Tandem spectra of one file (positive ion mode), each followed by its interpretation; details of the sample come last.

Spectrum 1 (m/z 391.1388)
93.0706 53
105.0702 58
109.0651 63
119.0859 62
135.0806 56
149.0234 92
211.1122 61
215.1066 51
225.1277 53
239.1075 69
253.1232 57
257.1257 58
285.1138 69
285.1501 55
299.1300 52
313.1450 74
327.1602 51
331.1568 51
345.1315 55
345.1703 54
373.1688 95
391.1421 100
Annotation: Best ion formula, uncertain: C20H23O8+. It comes off at 364 s.
Assigned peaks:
- m/z 93.0706 C7H9+
- m/z 105.0702 C8H9+
- m/z 109.0651 C7H9O+
- m/z 119.0859 C9H11+
- m/z 135.0806 C9H11O+
- m/z 149.0234 C8H5O3+
- m/z 211.1122 C15H15O+
- m/z 215.1066 C14H15O2+
- m/z 225.1277 C16H17O+
- m/z 239.1075 C16H15O2+
- m/z 253.1232 C17H17O2+
- m/z 285.1138 C17H17O4+
- m/z 285.1501 C18H21O3+
- m/z 313.1450 C19H21O4+
- m/z 391.1421 C20H23O8+ precursor

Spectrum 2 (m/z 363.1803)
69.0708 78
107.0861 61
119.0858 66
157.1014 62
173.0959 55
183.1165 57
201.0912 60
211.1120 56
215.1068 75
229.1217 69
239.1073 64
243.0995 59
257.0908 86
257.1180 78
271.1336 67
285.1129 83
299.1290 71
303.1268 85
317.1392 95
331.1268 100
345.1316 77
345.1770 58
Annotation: C20H27O6+; most likely C20H26O6 as [M+H]+. No structure assigned. It comes off at 351 s.
Assigned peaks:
- m/z 69.0708 C5H9+
- m/z 107.0861 C8H11+
- m/z 119.0858 C9H11+
- m/z 157.1014 C12H13+
- m/z 173.0959 C12H13O+
- m/z 183.1165 C14H15+
- m/z 201.0912 C13H13O2+
- m/z 211.1120 C15H15O+
- m/z 215.1068 C14H15O2+
- m/z 257.1180 C16H17O3+
- m/z 271.1336 C17H19O3+
- m/z 285.1129 C17H17O4+
- m/z 299.1290 C18H19O4+
- m/z 317.1392 C18H21O5+

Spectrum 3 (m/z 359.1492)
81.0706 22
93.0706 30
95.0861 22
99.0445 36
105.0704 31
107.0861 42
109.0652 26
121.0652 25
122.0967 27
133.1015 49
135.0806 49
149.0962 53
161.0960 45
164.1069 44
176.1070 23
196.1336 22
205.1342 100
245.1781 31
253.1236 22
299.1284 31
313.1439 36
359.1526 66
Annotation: Mass differences fit CH2O2 to 313.1439, C2H4O2 to 299.1284. Low-mass fragments fit 149.0962 C10H13O+, 135.0806 C9H11O+, 122.0967 C8H12N+, 121.0652 C8H9O+, 109.0652 C7H9O+, 107.0861 C8H11+, 105.0704 C8H9+, 99.0445 C5H7O2+, 95.0861 C7H11+, 93.0706 C7H9+, 81.0706 C6H9+. It comes off at 362 s.

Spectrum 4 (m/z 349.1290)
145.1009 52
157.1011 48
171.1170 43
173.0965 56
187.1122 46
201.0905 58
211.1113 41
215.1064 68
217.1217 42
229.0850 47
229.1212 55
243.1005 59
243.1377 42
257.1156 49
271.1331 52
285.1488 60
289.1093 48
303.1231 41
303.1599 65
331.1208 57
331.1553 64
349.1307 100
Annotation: Best ion formula, uncertain: C18H21O7+. It comes off at 350 s.

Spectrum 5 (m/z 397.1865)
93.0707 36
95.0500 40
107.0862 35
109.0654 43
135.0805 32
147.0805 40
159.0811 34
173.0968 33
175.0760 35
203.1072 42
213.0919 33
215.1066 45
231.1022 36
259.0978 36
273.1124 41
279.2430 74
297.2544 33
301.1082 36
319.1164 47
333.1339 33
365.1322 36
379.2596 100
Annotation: Likely calcium adduct ion: CaC17H34O6Na+. It comes off at 350 s.

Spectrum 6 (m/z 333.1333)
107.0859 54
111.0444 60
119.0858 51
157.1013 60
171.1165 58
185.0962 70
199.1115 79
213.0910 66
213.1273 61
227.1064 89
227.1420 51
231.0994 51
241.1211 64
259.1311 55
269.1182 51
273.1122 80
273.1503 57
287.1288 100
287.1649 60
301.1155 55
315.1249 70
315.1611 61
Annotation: C18H21O6+; most likely C18H20O6 as [M+H]+. No structure assigned. It comes off at 349 s.
Assigned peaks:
- m/z 107.0859 C8H11+
- m/z 111.0444 C6H7O2+
- m/z 119.0858 C9H11+
- m/z 157.1013 C12H13+
- m/z 171.1165 C13H15+
- m/z 185.0962 C13H13O+
- m/z 199.1115 C14H15O+
- m/z 213.0910 C14H13O2+
- m/z 213.1273 C15H17O+
- m/z 269.1182 C17H17O3+
- m/z 273.1122 C16H17O4+
- m/z 287.1288 C17H19O4+
- m/z 315.1249 C18H19O5+

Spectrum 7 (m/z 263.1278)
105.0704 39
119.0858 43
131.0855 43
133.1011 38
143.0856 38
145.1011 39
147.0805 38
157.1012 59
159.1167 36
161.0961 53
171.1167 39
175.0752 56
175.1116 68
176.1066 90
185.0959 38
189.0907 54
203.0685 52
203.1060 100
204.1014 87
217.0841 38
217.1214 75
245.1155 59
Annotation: Mass differences fit C5H8O4 to 131.0855. Low-mass fragments fit 171.1167 C13H15+, 159.1167 C12H15+, 157.1012 C12H13+, 145.1011 C11H13+, 143.0856 C11H11+, 131.0855 C10H11+, 119.0858 C9H11+, 105.0704 C8H9+. It comes off at 362 s.

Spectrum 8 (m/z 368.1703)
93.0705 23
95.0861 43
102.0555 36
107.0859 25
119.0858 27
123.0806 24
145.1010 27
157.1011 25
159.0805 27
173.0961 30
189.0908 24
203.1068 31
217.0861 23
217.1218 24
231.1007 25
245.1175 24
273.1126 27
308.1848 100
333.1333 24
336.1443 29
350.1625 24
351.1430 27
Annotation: Ion formula C18H26NO7+; adduct and structure open. It comes off at 350 s.
Assigned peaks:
- m/z 93.0705 C7H9+
- m/z 95.0861 C7H11+
- m/z 107.0859 C8H11+
- m/z 119.0858 C9H11+
- m/z 145.1010 C11H13+
- m/z 157.1011 C12H13+
- m/z 159.0805 C11H11O+
- m/z 173.0961 C12H13O+
- m/z 189.0908 C12H13O2+
- m/z 203.1068 C13H15O2+
- m/z 217.0861 C13H13O3+
- m/z 245.1175 C15H17O3+
- m/z 273.1126 C16H17O4+
- m/z 333.1333 C18H21O6+
- m/z 336.1443 C17H22NO6+

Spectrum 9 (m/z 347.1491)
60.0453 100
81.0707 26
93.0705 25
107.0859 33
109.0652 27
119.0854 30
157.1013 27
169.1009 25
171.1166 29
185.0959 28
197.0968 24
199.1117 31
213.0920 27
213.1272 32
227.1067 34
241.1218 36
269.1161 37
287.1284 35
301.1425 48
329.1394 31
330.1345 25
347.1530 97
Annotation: Mass differences fit H2O to 329.1394, C2H4O2 to 287.1284, C6H10O5 to 185.0959, C6H8O6 to 171.1166. Low-mass fragments fit 157.1013 C12H13+, 119.0854 C9H11+, 109.0652 C7H9O+, 107.0859 C8H11+, 93.0705 C7H9+, 81.0707 C6H9+. It comes off at 348 s.

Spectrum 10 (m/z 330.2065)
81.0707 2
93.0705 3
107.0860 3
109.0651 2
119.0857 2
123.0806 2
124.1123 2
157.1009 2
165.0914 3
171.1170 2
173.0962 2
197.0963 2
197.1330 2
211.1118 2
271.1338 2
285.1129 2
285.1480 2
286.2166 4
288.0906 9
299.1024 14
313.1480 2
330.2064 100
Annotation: Best ion formula, uncertain: C20H28NO3+. It comes off at 348 s.
Assigned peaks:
- m/z 81.0707 C6H9+
- m/z 93.0705 C7H9+
- m/z 107.0860 C8H11+
- m/z 109.0651 C7H9O+
- m/z 119.0857 C9H11+
- m/z 157.1009 C12H13+
- m/z 165.0914 C10H13O2+
- m/z 171.1170 C13H15+
- m/z 173.0962 C12H13O+
- m/z 197.0963 C14H13O+
- m/z 197.1330 C15H17+
- m/z 211.1118 C15H15O+
- m/z 271.1338 C17H19O3+
- m/z 286.2166 C19H28NO+
- m/z 330.2064 C20H28NO3+ precursor

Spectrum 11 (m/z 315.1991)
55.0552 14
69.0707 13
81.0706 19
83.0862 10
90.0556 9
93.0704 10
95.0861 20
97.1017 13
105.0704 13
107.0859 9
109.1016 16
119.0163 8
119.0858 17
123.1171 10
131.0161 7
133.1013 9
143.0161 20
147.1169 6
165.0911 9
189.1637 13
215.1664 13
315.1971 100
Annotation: Low-mass fragments fit 123.1171 C9H15+, 109.1016 C8H13+, 107.0859 C8H11+, 105.0704 C8H9+, 97.1017 C7H13+, 95.0861 C7H11+, 93.0704 C7H9+, 90.0556 C3H8NO2+, 83.0862 C6H11+, 81.0706 C6H9+, 69.0707 C5H9+. It comes off at 364 s.

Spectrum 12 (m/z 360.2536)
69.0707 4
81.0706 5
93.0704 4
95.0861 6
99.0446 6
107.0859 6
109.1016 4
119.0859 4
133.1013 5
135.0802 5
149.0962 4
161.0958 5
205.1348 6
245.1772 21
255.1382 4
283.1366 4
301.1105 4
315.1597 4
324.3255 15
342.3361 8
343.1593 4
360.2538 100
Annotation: Best ion formula, uncertain: C22H34NO3+. It comes off at 356 s.
Assigned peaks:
- m/z 69.0707 C5H9+
- m/z 81.0706 C6H9+
- m/z 93.0704 C7H9+
- m/z 95.0861 C7H11+
- m/z 99.0446 C5H7O2+
- m/z 107.0859 C8H11+
- m/z 109.1016 C8H13+
- m/z 119.0859 C9H11+
- m/z 135.0802 C9H11O+
- m/z 149.0962 C10H13O+
- m/z 161.0958 C11H13O+
- m/z 245.1772 C16H23NO+•
- m/z 360.2538 C22H34NO3+ precursor

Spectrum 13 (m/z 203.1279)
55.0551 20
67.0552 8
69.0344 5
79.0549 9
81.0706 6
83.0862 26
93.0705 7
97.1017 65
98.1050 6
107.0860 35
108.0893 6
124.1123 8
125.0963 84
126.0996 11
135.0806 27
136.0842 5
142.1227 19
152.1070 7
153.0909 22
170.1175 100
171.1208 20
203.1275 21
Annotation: Ion formula C10H19O4+; adduct and structure open. It comes off at 363 s.
Assigned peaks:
- m/z 55.0551 C4H7+
- m/z 67.0552 C5H7+
- m/z 69.0344 C4H5O+
- m/z 79.0549 C6H7+
- m/z 81.0706 C6H9+
- m/z 83.0862 C6H11+
- m/z 93.0705 C7H9+
- m/z 97.1017 C7H13+
- m/z 107.0860 C8H11+
- m/z 125.0963 C8H13O+
- m/z 135.0806 C9H11O+
- m/z 153.0909 C9H13O2+
- m/z 203.1275 C10H19O4+ precursor

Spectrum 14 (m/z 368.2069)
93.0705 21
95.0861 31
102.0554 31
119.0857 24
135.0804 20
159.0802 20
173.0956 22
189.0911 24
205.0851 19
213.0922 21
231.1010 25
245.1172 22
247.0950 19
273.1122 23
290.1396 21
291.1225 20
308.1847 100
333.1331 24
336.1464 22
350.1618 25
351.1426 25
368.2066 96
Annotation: Best ion formula, uncertain: C19H30NO6+. It comes off at 350 s.

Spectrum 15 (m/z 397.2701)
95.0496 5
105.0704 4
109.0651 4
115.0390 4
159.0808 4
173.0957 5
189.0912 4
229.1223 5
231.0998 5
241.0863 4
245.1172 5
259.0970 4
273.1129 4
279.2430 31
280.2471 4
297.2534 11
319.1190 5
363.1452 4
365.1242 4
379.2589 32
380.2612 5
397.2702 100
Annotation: Best ion formula, uncertain: C21H37N2O5+. It comes off at 353 s.
Assigned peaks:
- m/z 95.0496 C6H7O+
- m/z 105.0704 C8H9+
- m/z 109.0651 C7H9O+
- m/z 115.0390 C5H7O3+
- m/z 159.0808 C11H11O+
- m/z 173.0957 C12H13O+
- m/z 189.0912 C12H13O2+
- m/z 279.2430 C17H31N2O+
- m/z 379.2589 C21H35N2O4+
- m/z 397.2702 C21H37N2O5+ precursor

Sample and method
Source given for the study: environmental samples
Sample: material: algae extract 15% in marine DOM; extract: PPL solid-phase extraction; method: laboratory 12
Study: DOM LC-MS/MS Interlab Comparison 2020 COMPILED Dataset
